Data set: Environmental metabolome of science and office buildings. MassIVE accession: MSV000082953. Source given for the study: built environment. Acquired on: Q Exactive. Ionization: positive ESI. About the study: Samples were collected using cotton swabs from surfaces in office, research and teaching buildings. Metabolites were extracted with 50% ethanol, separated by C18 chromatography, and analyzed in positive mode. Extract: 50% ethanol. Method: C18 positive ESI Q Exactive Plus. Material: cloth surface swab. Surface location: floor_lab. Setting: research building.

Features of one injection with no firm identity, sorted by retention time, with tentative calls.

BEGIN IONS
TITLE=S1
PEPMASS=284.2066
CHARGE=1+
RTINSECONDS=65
59.0606 4
89.0597 100 C4H9O2+
90.0630 5
133.0859 68 C6H13O3+
134.0893 4
151.0964 5 C6H15O4+
177.1121 12
195.1228 4
239.1488 96 C10H23O6+ loss of C2H7N
240.1522 7
END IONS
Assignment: [M+NH4]+ of C12H26O6; best candidate, uncertain: 3,6,9,12,15-Pentaoxaheptadecan-1-ol, CCOCCOCCOCCOCCOCCO. Class: Organooxygen compounds.
Ranked candidates for C12H26O6 [M+NH4]+: 54% 3,6,9,12,15-Pentaoxaheptadecan-1-ol, CCOCCOCCOCCOCCOCCO; 46% none of these

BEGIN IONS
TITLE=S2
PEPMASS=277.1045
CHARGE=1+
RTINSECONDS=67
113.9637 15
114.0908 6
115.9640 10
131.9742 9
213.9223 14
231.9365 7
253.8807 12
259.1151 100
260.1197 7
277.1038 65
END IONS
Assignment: Best ion formula, uncertain: C10H22KO6+. This ion alone may not settle the call.

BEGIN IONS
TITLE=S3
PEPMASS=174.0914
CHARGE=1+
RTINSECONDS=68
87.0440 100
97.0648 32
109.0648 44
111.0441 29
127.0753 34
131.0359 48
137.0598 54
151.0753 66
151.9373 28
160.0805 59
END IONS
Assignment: Unknown.
